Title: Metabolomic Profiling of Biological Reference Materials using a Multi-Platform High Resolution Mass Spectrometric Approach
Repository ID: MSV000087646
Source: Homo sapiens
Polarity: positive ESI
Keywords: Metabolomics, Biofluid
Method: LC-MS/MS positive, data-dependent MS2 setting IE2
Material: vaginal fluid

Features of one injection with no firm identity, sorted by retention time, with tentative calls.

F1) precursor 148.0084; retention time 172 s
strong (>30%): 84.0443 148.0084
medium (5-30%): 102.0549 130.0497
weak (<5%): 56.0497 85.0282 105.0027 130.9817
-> Unknown.

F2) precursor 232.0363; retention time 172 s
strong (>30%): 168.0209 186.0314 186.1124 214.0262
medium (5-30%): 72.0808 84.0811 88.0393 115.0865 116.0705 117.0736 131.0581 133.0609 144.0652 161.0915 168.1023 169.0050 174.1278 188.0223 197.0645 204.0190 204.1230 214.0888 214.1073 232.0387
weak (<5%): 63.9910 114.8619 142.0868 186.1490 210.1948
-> Mass differences fit H2O to 214.0262, CH2O2 to 186.0314, CH2O2 + H2O to 168.0209. Formula candidates: C8H11NO5P+ 0.83; C9H11ClNO4+ 0.11. Top candidate: [M+H]+ of C8H10NO5P. Assuming C8H11NO5P+: peaks explained: 214.0262 C8H9NO4P+, 186.0314 C7H9NO3P+, 169.0050 C7H6O3P+, 116.0705 C5H10NO2+, 88.0393 C3H6NO2+, 84.0811 C5H10N+.

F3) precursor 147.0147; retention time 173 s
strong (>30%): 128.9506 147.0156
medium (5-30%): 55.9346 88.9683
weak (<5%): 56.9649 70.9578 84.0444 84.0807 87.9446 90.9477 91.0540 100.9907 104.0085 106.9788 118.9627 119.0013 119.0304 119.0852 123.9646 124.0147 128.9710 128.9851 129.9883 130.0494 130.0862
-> Likely inorganic or metal-containing ion. Estimated probability 0.65.

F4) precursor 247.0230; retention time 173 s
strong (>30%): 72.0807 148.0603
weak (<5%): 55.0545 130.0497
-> Unknown.

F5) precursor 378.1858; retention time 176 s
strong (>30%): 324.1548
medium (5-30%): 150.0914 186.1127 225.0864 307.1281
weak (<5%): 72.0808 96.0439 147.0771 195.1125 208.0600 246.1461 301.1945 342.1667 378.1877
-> Mass differences fit 3 H2O to 324.1548. By mass alone: 150.0914 C9H12NO+. Formula candidates: C15H28N3O8+ 0.14.

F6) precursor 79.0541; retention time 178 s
strong (>30%): 53.0389 [C4H5+ loss of C2H2] 79.0541 [C6H7+ precursor]
medium (5-30%): 51.0233 [C4H3+ loss of C2H4] 56.9650 77.0385
weak (<5%): 50.0154 53.0025 55.0181 67.5099 76.5151
-> Composition C6H7+; not identified further. Estimated probability 1.00.
Structure candidates for C6H8O [M+H-H2O]+, most likely first: 2-cyclohexen-1-one, O=C1C=CCCC1: 0.07; 2,5-Dimethylfuran, Cc1ccc(C)o1: 0.03; not listed: 0.90

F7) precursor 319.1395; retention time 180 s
strong (>30%): 110.0711 [C5H8N3+]
medium (5-30%): 138.0658 [C6H8N3O+] 156.0766 [C6H10N3O2+] 234.9940 273.1346 [C14H17N4O2+ loss of CH2O2] 301.1292 [C15H17N4O3+ loss of H2O] 319.1394 [C15H19N4O4+ precursor]
weak (<5%): 228.1121
-> Tentatively histidyltyrosine, NC(Cc1cnc[nH]1)C(=O)NC(Cc1ccc(O)cc1)C(=O)O or a related isomer (C15H18N4O4, [M+H]+). Estimated probability 0.52.
Structure candidates for C15H18N4O4 [M+H]+, most likely first: histidyltyrosine, NC(Cc1cnc[nH]1)C(=O)NC(Cc1ccc(O)cc1)C(=O)O: 0.35; not listed: 0.65

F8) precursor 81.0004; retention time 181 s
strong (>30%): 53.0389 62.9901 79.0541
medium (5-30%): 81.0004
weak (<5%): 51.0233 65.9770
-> [M+H]+ of CH4O2S, probably methanesulfinic acid, CS(=O)O.

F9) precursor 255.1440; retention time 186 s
strong (>30%): 156.0766 [C6H10N3O2+ loss of C5H9NO]
medium (5-30%): 72.0807 [C4H10N+] 110.0711 [C5H8N3+] 166.0609 [C7H8N3O2+ loss of C4H11NO] 237.1342 [C11H17N4O2+ loss of H2O] 255.1446 [C11H19N4O3+ precursor]
weak (<5%): 209.1392 220.1076
-> Tentatively valylhistidine, CC(C)C(N)C(=O)NC(Cc1cnc[nH]1)C(=O)O or a related isomer (C11H18N4O3, [M+H]+). Estimated probability 0.53.
Structure candidates for C11H18N4O3 [M+H]+, most likely first: valylhistidine, CC(C)C(N)C(=O)NC(Cc1cnc[nH]1)C(=O)O: 0.39; not listed: 0.61

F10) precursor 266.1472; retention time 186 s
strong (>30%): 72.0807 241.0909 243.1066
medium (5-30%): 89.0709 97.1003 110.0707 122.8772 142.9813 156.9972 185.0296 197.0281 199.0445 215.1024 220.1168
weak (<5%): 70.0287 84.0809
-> By mass alone: 110.0707 C5H8N3+, 89.0709 C3H9N2O+, 72.0807 C4H10N+.

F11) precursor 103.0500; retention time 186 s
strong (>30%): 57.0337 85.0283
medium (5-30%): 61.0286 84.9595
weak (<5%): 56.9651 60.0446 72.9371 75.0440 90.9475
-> C3H7N2O2+; most likely C3H6N2O2 as [M+H]+. No structure assigned.

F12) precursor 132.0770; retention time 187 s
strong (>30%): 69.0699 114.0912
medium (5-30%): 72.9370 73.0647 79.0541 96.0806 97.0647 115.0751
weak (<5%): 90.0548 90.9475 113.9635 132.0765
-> Composition C4H10N3O2+; not identified further. This ion alone may not settle the call. Some main peaks are unassigned, so the spectrum may be mixed.

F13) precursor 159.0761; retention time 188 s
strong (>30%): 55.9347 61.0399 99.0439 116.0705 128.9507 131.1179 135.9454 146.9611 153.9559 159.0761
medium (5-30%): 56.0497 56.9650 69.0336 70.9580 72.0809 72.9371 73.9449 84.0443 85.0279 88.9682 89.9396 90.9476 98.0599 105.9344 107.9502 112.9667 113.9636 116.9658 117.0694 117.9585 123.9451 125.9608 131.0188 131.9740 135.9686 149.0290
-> Likely inorganic or metal-containing ion. Estimated probability 0.80.

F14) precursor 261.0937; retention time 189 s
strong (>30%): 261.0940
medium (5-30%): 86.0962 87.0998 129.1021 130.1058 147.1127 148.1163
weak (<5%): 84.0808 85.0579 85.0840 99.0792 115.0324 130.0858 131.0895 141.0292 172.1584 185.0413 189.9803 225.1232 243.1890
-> By mass alone: 141.0292 C5H5N2O3+, 130.0858 C6H12NO2+, 86.0962 C5H12N+. Commonly read as 86.0962 (leucine or isoleucine immonium), though other structures fit.

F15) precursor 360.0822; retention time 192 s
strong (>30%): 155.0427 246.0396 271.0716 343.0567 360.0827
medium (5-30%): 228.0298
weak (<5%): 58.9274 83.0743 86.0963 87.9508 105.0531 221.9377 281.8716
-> Mass differences fit NH3 to 343.0567. Formula candidates: C16H14N3O7+ 0.77; C11H19N3NaO7S+ 0.12. Assuming C16H14N3O7+: assigned ions: 343.0567 C16H11N2O7+, 271.0716 C14H11N2O4+, 246.0396 C12H8NO5+.

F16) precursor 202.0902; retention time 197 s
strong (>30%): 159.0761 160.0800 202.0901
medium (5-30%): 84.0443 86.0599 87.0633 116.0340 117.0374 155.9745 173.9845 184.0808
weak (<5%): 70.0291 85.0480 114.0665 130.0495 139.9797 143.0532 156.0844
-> Composition C8H13N2O4+; not identified further. The selected precursor is its M+1 isotope peak.
